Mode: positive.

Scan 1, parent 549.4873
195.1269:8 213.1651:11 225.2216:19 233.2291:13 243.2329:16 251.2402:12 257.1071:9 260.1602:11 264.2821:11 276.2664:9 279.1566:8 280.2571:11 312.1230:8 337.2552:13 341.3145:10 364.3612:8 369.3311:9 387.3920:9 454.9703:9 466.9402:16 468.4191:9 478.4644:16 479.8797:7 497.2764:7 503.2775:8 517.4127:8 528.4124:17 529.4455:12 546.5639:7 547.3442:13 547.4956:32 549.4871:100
Ion formula probably C35H65O4+. Elutes at 642 s.

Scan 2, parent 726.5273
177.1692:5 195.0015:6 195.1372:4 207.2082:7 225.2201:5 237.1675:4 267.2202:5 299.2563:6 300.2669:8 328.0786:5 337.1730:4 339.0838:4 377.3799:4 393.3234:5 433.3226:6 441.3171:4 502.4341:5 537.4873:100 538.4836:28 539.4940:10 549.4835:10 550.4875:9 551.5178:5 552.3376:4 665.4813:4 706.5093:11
Ion formula probably C37H77NO10P+. Likely class: Glycerophospholipids. Elutes at 643 s.
Fragment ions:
m/z 538.4836 C33H64NO4+
m/z 537.4873 C34H65O4+
m/z 339.0838 C12H20O9P+
m/z 328.0786 C10H19NO9P+
m/z 300.2669 C21H34N+
m/z 225.2201 C15H29O+
m/z 195.1372 C12H19O2+

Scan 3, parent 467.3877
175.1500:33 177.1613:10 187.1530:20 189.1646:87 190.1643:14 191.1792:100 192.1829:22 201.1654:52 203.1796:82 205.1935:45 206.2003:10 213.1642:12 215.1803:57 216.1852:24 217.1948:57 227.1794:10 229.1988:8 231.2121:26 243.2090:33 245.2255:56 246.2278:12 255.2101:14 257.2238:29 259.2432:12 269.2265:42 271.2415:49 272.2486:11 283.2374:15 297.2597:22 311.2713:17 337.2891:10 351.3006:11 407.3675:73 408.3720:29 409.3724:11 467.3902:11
Ion formula probably C32H51O2+. This scan alone may not settle the call. Elutes at 643 s.
Fragment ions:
m/z 467.3902 C32H51O2+ precursor
m/z 407.3675 C30H47+
m/z 337.2891 C25H37+
m/z 272.2486 C20H32+•
m/z 271.2415 C20H31+
m/z 269.2265 C20H29+
m/z 255.2101 C19H27+
m/z 245.2255 C18H29+
m/z 227.1794 C17H23+
m/z 217.1948 C16H25+
m/z 213.1642 C16H21+
m/z 203.1796 C15H23+
m/z 191.1792 C14H23+
m/z 189.1646 C14H21+

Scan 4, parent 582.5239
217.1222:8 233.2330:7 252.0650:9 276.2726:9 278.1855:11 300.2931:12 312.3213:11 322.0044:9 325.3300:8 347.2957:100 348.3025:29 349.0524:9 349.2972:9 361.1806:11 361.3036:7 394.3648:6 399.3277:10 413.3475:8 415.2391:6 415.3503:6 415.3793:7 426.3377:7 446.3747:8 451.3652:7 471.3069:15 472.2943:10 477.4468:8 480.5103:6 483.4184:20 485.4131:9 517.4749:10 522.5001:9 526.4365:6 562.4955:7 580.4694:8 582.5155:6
Ranked ion formulas (unconfirmed): C39H68NO2+, score 0.27. Elutes at 648 s.

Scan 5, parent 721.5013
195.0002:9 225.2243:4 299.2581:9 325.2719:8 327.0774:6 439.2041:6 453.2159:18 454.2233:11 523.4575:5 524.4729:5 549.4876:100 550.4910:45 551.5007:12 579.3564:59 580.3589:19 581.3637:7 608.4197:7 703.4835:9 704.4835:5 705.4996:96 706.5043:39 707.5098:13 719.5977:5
Ion formula probably C38H74O10P+. Elutes at 660 s.

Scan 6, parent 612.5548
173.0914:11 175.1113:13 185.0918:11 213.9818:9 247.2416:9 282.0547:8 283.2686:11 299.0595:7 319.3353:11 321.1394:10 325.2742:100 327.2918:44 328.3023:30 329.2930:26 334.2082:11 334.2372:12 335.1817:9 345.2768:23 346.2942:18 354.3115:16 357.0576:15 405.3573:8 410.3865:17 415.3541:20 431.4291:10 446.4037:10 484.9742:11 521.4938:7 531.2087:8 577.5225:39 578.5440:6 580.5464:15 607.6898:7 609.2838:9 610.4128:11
Ion formula probably C37H74NO5+. Elutes at 665 s.

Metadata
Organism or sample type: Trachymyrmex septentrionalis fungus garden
Mass spectrometer: maXis
Sample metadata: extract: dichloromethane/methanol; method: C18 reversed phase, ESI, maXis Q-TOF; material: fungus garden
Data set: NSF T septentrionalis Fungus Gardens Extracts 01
